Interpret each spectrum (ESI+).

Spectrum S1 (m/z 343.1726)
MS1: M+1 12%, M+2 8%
strong (>30%): 209.0919 [C10H13N2O3+ (loss of C3H10N4O2)] 343.1722 [C13H23N6O5+ (precursor)]
medium (5-30%): 70.0658 [C4H8N+] 84.0449 [C4H6NO+] 85.0289 [C4H5O2+] 112.0872 [C5H10N3+] 115.0868 [C5H11N2O+] 127.0866 [C6H11N2O+] 139.0025 157.0131 [C6H5O5+ (loss of C7H18N6)] 173.0920 [C7H13N2O3+ (loss of C6H10N4O2)] 181.0970 [C9H13N2O2+ (loss of C4H10N4O3)] 215.1138 [C8H15N4O3+ (loss of C5H8N2O2)] 240.1452 [C10H18N5O2+ (loss of C3H5NO3)] 251.1136 [C11H15N4O3+ (loss of C2H8N2O2)] 268.1403 [C11H18N5O3+ (loss of C2H5NO2)] 286.1507 [C11H20N5O4+ (loss of C2H3NO)] 309.1187 326.1457 [C13H20N5O5+ (loss of NH3)]
weak (<5%): 84.0813 [C5H10N+] 140.0819 [C6H10N3O+] 145.0495 [C6H9O4+ (loss of C7H14N6O)]
-> Likely formula C13H22N6O5 ([M+H]+, ion C13H23N6O5+). Estimated probability 0.81. Observed at 10.5 min. CE 35.

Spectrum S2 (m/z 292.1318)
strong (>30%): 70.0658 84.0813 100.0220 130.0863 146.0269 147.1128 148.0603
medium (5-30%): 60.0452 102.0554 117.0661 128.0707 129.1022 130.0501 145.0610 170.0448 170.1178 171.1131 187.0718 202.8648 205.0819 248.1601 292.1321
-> Formula candidates: C11H22N3O4S+ (83% of fragment height). Low-mass fragments fit 171.1131 C8H15N2O2+, 170.1178 C9H16NO2+, 147.1128 C6H15N2O2+, 145.0610 C5H9N2O3+, 130.0863 C6H12NO2+, 130.0501 C5H8NO3+, 128.0707 C6H10NO2+, 117.0661 C4H9N2O2+, 102.0554 C4H8NO2+, 84.0813 C5H10N+, 70.0658 C4H8N+. Commonly read as 84.0813 (lysine or pipecolate immonium), 70.0658 (proline immonium), though other structures fit. The spectrum may be mixed. Observed at 10.4 min. CE 35.

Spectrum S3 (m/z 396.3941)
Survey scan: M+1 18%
strong (>30%): 59.0611 [C2H7N2+]
medium (5-30%): 70.0659 [C4H8N+] 84.0813 [C5H10N+] 110.0717 [C5H8N3+] 129.1022 [C6H13N2O+] 202.0528 202.0648 304.8658 312.1555
weak (<5%): 102.0556
-> Best ion formula, uncertain: C24H50N3O+. This ion alone may not settle the call. Estimated probability 0.83. Observed at 10.4 min. CE 35.

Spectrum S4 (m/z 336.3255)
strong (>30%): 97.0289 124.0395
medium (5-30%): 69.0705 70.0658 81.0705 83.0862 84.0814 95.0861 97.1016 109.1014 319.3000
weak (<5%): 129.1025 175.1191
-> Best ion formula, uncertain: C22H42NO+. Much of the strong signal is not assigned to this ion. The spectrum may be mixed. Observed at 10.4 min. CE 35.

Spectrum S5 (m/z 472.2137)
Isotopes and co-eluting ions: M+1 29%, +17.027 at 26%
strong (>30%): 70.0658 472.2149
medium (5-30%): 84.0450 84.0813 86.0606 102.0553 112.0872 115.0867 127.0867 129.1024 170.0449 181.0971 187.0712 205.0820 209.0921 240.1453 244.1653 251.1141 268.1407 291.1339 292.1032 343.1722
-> Formula candidates: C17H34N3O12+ (100% of fragment height). Mass differences fit C5H7NO3 to 343.1722. Low-mass fragments fit 129.1024 C6H13N2O+, 127.0867 C6H11N2O+, 115.0867 C5H11N2O+, 112.0872 C5H10N3+, 102.0553 C4H8NO2+, 86.0606 C4H8NO+, 84.0813 C5H10N+, 84.0450 C4H6NO+, 70.0658 C4H8N+. Commonly read as 84.0813 (lysine or pipecolate immonium), 84.0450 (glutamate or glutamine fragment), 70.0658 (proline immonium), though other structures fit. Observed at 10.5 min. CE 35.

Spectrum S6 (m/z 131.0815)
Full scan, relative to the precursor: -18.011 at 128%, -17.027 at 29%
strong (>30%): 88.1126 131.0816 [C5H11N2O2+ (precursor)]
medium (5-30%): 56.0503 [C3H6N+ (loss of C2H5NO2)] 60.0452 [C2H6NO+ (loss of C3H5NO)] 70.0658 [C4H8N+ (loss of CH3NO2)] 71.0498 [C4H7O+ (loss of CH4N2O)] 71.0610 [C3H7N2+ (loss of C2H4O2)] 84.0450 [C4H6NO+ (loss of CH5NO)] 84.0812 86.0606 [C4H8NO+ (loss of CH3NO)] 86.0970 89.1159 101.0713 [C4H9N2O+ (loss of CH2O)] 128.0709
weak (<5%): 57.0707 [C4H9+ (loss of CH2N2O2)] 62.9900 70.9158 70.9957 73.8954 74.0970 83.0611 [C4H7N2+ (loss of CH4O2)] 88.0761 [C4H10NO+ (loss of HNCO)]
-> Likely formula C5H10N2O2 ([M+H]+, ion C5H11N2O2+). Estimated probability 0.74. Observed at 10.4 min. CE 35.
Possible structures for C5H10N2O2 [M+H]+ (probability): 4-(hydroxymethyl)-5-methylimidazolidin-2-one, CC1NC(=O)NC1CO (13%); not listed (87%)

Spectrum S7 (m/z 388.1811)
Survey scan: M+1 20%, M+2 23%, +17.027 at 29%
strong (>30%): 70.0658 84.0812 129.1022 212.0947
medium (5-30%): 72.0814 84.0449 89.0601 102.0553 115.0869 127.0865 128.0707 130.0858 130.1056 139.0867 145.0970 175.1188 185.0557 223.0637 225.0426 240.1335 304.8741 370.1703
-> Low-mass fragments fit 145.0970 C6H13N2O2+, 139.0867 C7H11N2O+, 129.1022 C6H13N2O+, 128.0707 C6H10NO2+, 115.0869 C5H11N2O+, 102.0553 C4H8NO2+, 89.0601 C4H9O2+, 84.0812 C5H10N+, 84.0449 C4H6NO+, 72.0814 C4H10N+, 70.0658 C4H8N+. Commonly read as 89.0601 (polyethylene glycol unit), 84.0812 (lysine or pipecolate immonium), 84.0449 (glutamate or glutamine fragment), though other structures fit. Observed at 10.4 min. CE 35.

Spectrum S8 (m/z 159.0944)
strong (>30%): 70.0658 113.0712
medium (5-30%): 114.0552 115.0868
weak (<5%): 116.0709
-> Low-mass fragments fit 70.0658 C4H8N+. Commonly read as 70.0658 (proline immonium), though other structures fit. The spectrum may be mixed. Observed at 10.4 min. CE 35.

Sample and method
Sample origin: Bacteroides fragilis
MS platform: Thermo Q-Exactive HF
Time: 24 h
Material: microbial cells
Treatment: 13C-labelled inulin tracer
Strain: ATCC 25285
Method: HILIC-HRMS
Sample metadata: sample source: Bacteroides fragilis cells
Dataset: Investigation of polyamine biosynthesis and metabolism in gut microbiome by stale isotope resolved metabolomics
